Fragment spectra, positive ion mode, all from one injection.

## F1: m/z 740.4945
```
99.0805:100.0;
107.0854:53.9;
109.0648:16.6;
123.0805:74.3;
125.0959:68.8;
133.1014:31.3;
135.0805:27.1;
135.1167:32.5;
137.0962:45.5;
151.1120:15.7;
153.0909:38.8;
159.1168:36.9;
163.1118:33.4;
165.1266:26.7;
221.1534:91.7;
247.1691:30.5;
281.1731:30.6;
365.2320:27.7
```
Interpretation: Tentative composition C40H70NO11+. Observed at 15.0 min.
Peaks: m/z 99.0805 C6H11O+; m/z 107.0854 C8H11+; m/z 109.0648 C7H9O+; m/z 123.0805 C8H11O+; m/z 125.0959 C8H13O+; m/z 133.1014 C10H13+; m/z 135.0805 C9H11O+; m/z 135.1167 C10H15+; m/z 137.0962 C9H13O+; m/z 151.1120 C10H15O+; m/z 153.0909 C9H13O2+; m/z 159.1168 C12H15+; m/z 163.1118 C11H15O+; m/z 165.1266 C11H17O+; m/z 221.1534 C14H21O2+; m/z 247.1691 C16H23O2+; m/z 365.2320 C21H33O5+
Chance of each structure for C40H66O11 [M+NH4]+: Antibiotic X 14931A, CC(=CC(C)C1OC2(CCC(C)(C3CCC(C)C4(OC(C5OC(O)(CO)C(C)CC5C)CC4C)O3)O2)CC(O)C1C)C(=O)C(C)CC(C)C(=O)O: 11%; something else: 89%

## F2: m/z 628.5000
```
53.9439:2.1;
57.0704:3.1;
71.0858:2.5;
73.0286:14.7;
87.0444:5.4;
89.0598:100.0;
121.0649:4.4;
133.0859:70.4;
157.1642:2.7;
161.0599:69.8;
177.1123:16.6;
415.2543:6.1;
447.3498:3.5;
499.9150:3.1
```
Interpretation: [M+NH4]+ of C32H66O10; a weak lead is CCCCCCCCCCCCCCOCCOCCOCCOCCOCCOCCOCCOCCOCCO or something close to it. Class: Organooxygen compounds. Observed at 15.0 min.
Peaks: m/z 73.0286 C3H5O2+; m/z 87.0444 C4H7O2+; m/z 89.0598 C4H9O2+; m/z 121.0649 C8H9O+; m/z 133.0859 C6H13O3+; m/z 161.0599 C10H9O2+; m/z 177.1123 C8H17O4+; m/z 415.2543 C18H39O10+
Chance of each structure for C32H66O10 [M+NH4]+: CCCCCCCCCCCCCCOCCOCCOCCOCCOCCOCCOCCOCCOCCO: 62%; something else: 38%

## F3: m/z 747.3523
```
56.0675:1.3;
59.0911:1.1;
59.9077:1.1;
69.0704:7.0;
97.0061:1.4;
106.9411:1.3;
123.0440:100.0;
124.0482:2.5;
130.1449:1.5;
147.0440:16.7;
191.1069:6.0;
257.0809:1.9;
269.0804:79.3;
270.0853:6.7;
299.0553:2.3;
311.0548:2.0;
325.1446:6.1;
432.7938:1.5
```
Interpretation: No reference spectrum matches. Tentative formulas, best first: C34H55N2O16+ (83% of fragment height). Low-mass fragments fit 69.0704 C5H9+. Observed at 15.1 min.

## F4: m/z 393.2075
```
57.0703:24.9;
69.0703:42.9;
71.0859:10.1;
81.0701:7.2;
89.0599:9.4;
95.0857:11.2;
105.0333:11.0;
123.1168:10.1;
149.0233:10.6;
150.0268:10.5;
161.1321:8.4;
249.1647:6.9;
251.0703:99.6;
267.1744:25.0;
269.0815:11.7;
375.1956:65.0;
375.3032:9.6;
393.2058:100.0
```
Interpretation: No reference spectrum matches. Tentative formulas, best first: C25H29O4+ (92% of fragment height). If C25H29O4+: fragments: 375.1956 C25H27O3+, 269.0815 C16H13O4+, 267.1744 C19H23O+, 251.0703 C16H11O3+, 249.1647 C19H21+, 161.1321 C12H17+, 149.0233 C8H5O3+, 123.1168 C9H15+, 105.0333 C7H5O+, 95.0857 C7H11+, 81.0701 C6H9+, 71.0859 C5H11+, 69.0703 C5H9+, 57.0703 C4H9+. Neutral losses: H2O to 375.1956. Observed at 15.1 min.

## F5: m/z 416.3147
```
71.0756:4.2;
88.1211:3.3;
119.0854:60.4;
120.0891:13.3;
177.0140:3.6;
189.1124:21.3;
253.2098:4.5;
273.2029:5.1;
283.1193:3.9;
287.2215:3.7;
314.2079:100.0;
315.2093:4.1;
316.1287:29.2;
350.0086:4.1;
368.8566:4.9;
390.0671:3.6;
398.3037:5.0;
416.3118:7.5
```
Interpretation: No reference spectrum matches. Formula: undetermined. Low-mass fragments fit 119.0854 C9H11+. Observed at 15.1 min.

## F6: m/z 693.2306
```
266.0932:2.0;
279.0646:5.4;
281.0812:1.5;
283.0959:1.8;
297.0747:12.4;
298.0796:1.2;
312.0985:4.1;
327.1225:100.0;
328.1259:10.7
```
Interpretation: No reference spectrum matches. Tentative formulas, best first: C33H42O14P+ (100% of fragment height); C38H38NaO11+ (100% of fragment height). Observed at 15.2 min.

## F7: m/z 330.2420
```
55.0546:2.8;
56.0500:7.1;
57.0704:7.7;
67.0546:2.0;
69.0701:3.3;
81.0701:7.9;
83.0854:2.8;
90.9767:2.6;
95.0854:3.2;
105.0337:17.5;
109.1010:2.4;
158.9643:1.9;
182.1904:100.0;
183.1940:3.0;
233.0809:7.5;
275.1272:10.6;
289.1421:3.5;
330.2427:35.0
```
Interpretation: Tentative composition C21H32NO2+. Observed at 15.2 min.
Peaks: m/z 56.0500 C3H6N+; m/z 57.0704 C4H9+; m/z 81.0701 C6H9+; m/z 105.0337 C7H5O+; m/z 182.1904 C12H24N+; m/z 330.2427 precursor

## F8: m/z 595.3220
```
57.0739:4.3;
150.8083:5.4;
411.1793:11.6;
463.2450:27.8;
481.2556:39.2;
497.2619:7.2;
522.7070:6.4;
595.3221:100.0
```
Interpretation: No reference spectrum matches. Tentative formulas, best first: C26H53NaO11P+ (72% of fragment height). Observed at 15.2 min.

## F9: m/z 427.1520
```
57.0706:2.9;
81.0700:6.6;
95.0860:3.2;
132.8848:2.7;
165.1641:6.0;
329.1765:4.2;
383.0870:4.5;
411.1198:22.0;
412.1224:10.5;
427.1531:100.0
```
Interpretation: [M+Na]+ of C25H24O5; probably osajin, CC(C)=CCc1c2c(c3occ(-c4ccc(O)cc4)c(=O)c3c1O)C=CC(C)(C)O2 or a near isomer. Class: Isoflavonoids. Another ion of the same compound would help confirm this. Observed at 15.3 min.
Peaks: m/z 57.0706 C4H9+; m/z 81.0700 C6H9+; m/z 95.0860 C7H11+; m/z 383.0870 C22H16NaO5+ (C3H8 lost); m/z 411.1198 C24H20NaO5+ (CH4 lost); m/z 427.1531 precursor

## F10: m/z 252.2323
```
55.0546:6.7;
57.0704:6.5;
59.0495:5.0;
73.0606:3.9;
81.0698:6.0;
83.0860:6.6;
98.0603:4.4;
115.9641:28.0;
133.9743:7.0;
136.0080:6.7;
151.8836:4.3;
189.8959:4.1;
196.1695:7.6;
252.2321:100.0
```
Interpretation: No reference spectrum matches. Formula: undetermined. Neutral losses: C4H8 to 196.1695. Low-mass fragments fit 98.0603 C5H8NO+, 83.0860 C6H11+, 81.0698 C6H9+, 59.0495 C3H7O+, 57.0704 C4H9+, 55.0546 C4H7+. Observed at 15.4 min.

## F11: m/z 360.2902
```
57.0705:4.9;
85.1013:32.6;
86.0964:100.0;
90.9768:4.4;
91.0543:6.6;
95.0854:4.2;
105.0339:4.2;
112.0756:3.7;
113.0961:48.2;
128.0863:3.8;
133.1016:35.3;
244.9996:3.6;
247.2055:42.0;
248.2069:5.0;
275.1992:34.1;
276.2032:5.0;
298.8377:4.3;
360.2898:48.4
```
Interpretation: Tentative composition C23H38NO2+. Observed at 15.4 min.
Peaks: m/z 57.0705 C4H9+; m/z 85.1013 C6H13+; m/z 86.0964 C5H12N+; m/z 91.0543 C7H7+; m/z 95.0854 C7H11+; m/z 105.0339 C7H5O+; m/z 113.0961 C7H13O+; m/z 133.1016 C10H13+; m/z 247.2055 C17H27O+; m/z 275.1992 C18H27O2+ (C5H11N lost); m/z 360.2898 precursor

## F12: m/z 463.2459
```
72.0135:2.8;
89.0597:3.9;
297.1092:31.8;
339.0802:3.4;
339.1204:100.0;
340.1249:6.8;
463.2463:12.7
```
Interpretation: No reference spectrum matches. Tentative formulas, best first: C22H40O8P+ (74% of fragment height). The first would be C22H39O8P as [M+H]+. If C22H40O8P+: fragment formulas: 339.1204 C13H24O8P+, 297.1092 C11H22O7P+. Observed at 15.4 min.

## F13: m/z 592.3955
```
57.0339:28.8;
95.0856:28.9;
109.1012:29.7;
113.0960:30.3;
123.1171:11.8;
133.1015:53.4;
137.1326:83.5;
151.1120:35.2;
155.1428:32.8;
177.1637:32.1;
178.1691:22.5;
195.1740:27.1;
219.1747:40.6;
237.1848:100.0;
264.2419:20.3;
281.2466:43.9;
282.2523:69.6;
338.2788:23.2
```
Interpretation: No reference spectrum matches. Formula: undetermined. Low-mass fragments fit 151.1120 C10H15O+, 137.1326 C10H17+, 133.1015 C10H13+, 123.1171 C9H15+, 109.1012 C8H13+, 95.0856 C7H11+, 57.0339 C3H5O+. Observed at 15.5 min.

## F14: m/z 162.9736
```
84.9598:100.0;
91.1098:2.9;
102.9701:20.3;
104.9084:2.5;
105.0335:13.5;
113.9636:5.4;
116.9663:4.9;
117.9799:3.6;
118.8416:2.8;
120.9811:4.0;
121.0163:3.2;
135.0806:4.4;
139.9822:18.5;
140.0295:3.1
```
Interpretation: Likely inorganic or metal-containing ion. Observed at 15.5 min.

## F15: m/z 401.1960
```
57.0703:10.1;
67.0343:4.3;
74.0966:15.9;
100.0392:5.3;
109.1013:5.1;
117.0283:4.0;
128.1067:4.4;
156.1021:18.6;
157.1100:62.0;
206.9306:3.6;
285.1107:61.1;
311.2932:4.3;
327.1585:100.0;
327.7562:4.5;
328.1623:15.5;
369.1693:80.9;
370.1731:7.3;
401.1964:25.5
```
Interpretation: Tentative composition C23H29O6+. Observed at 15.6 min.
Peaks: m/z 57.0703 C4H9+; m/z 109.1013 C8H13+; m/z 285.1107 C17H17O4+; m/z 327.1585 C20H23O4+ (C3H6O2 lost); m/z 369.1693 C22H25O5+ (CH4O lost); m/z 401.1964 precursor

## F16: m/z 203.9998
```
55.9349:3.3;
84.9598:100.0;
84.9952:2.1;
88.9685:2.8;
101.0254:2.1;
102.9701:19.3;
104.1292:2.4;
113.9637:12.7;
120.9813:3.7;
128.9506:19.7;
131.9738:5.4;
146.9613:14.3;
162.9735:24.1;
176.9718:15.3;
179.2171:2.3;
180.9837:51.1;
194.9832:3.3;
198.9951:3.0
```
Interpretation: Likely inorganic or metal-containing ion. Observed at 15.6 min.

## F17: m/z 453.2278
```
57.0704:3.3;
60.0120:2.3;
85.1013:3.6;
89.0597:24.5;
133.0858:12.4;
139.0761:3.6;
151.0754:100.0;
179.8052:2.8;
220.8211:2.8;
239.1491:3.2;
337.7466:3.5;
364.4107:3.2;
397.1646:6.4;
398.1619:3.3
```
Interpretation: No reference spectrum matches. Tentative formulas, best first: C27H33O6+ (73% of fragment height). If C27H33O6+: fragment formulas: 397.1646 C23H25O6+, 151.0754 C9H11O2+. Observed at 15.6 min.

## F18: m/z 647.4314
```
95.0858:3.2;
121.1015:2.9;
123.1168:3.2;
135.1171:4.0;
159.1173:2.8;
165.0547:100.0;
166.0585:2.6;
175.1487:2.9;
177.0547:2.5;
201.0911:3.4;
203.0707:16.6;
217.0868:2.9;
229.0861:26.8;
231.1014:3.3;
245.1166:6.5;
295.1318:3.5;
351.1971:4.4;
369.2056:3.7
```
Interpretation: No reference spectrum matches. Tentative formulas, best first: C41H59O6+ (97% of fragment height). The first would be C41H58O6 as [M+H]+. If C41H59O6+: peaks explained: 351.1971 C23H27O3+, 245.1166 C15H17O3+, 229.0861 C14H13O3+, 203.0707 C12H11O3+, 165.0547 C9H9O3+, 135.1171 C10H15+. Observed at 15.7 min.

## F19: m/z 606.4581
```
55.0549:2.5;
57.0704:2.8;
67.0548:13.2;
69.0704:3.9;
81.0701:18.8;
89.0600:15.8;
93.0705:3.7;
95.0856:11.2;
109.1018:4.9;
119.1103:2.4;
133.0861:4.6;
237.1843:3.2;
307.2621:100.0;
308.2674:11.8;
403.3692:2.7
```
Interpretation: Likely formula C32H60O9 ([M+NH4]+, ion C32H64NO9+). Class: Fatty Acyls. Observed at 15.7 min.
Peaks: m/z 67.0548 C5H7+; m/z 81.0701 C6H9+; m/z 95.0856 C7H11+; m/z 109.1018 C8H13+; m/z 307.2621 C20H35O2+
Chance of each structure for C32H60O9 [M+NH4]+: CCCCCC=CCC=CCCCCCCCC(=O)OCCOCCOCCOCCOCCOCCOCCO (in silico): 18%; something else: 82%

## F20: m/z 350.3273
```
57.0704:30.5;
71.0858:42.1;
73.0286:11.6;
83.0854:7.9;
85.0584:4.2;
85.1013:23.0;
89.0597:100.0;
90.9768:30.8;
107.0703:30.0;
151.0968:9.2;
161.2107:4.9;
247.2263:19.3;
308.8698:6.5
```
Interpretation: [M+NH4]+ of C19H40O4; a weak lead is 2-[2-(2-tridecoxyethoxy)ethoxy]ethanol, CCCCCCCCCCCCCOCCOCCOCCO or something close to it. Class: Organooxygen compounds. Observed at 15.7 min.
Peaks: m/z 57.0704 C4H9+; m/z 71.0858 C5H11+; m/z 73.0286 C3H5O2+; m/z 83.0854 C6H11+; m/z 85.1013 C6H13+; m/z 107.0703 C4H11O3+; m/z 151.0968 C6H15O4+; m/z 247.2263 C14H31O3+
Chance of each structure for C19H40O4 [M+NH4]+: 2-[2-(2-tridecoxyethoxy)ethoxy]ethanol, CCCCCCCCCCCCCOCCOCCOCCO: 59%; 2-[2-(2-tridecan-2-yloxyethoxy)ethoxy]ethanol, CCCCCCCCCCCC(C)OCCOCCOCCO: 4%; something else: 37%

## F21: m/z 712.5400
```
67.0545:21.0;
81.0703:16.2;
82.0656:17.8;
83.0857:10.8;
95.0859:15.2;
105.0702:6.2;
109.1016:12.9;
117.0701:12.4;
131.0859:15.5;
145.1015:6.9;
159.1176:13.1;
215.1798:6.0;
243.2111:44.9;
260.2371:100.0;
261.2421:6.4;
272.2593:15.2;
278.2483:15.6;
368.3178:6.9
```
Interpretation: Tentatively the lipid HexCer 34:3;O3 (C40H73NO9, [M+H]+). Observed at 15.7 min.
Peaks: m/z 67.0545 C5H7+; m/z 81.0703 C6H9+; m/z 82.0656 C5H8N+; m/z 83.0857 C6H11+; m/z 95.0859 C7H11+; m/z 105.0702 C8H9+; m/z 109.1016 C8H13+; m/z 117.0701 C9H9+; m/z 131.0859 C10H11+; m/z 145.1015 C11H13+; m/z 159.1176 C12H15+; m/z 215.1798 C16H23+; m/z 243.2111 C18H27+; m/z 260.2371 C18H30N+; m/z 272.2593 C16H34NO2+; m/z 278.2483 C18H32NO+; m/z 368.3178 C22H42NO3+

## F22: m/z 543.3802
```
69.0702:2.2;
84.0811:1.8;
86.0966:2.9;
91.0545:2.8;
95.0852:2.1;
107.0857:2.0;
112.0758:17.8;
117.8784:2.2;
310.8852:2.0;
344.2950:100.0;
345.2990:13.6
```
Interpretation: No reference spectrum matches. Tentative formulas, best first: C32H51N2O5+ (90% of fragment height). Low-mass fragments fit 112.0758 C6H10NO+. Observed at 15.8 min.

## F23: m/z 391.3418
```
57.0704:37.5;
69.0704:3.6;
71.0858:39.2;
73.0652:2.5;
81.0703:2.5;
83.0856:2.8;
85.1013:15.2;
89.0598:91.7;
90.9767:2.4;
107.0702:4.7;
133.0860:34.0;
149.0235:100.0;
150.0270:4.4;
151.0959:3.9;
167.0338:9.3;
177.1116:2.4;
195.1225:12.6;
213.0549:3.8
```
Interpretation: Tentative composition C22H47O5+. Observed at 15.8 min.
Peaks: m/z 57.0704 C4H9+; m/z 71.0858 C5H11+; m/z 85.1013 C6H13+; m/z 107.0702 C4H11O3+; m/z 195.1225 C8H19O5+

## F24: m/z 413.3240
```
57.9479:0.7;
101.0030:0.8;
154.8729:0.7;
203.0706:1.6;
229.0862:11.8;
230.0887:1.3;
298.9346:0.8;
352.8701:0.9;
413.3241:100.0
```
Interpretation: Tentative composition C22H46NaO5+. Another ion of the same compound would help confirm this. Observed at 15.8 min.

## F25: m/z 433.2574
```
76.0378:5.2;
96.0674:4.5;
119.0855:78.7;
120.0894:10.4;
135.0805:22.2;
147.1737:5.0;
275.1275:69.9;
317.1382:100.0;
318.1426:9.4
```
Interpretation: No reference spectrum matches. Formula: undetermined. Low-mass fragments fit 135.0805 C9H11O+, 119.0855 C9H11+. Observed at 16.0 min.

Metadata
Mass spectrometer: Q-Exactive plus
Method: MS1 resolution 17K, TOP8
Material: NIH standard mixture
Run type: standard
Dose: concentration level 1
Data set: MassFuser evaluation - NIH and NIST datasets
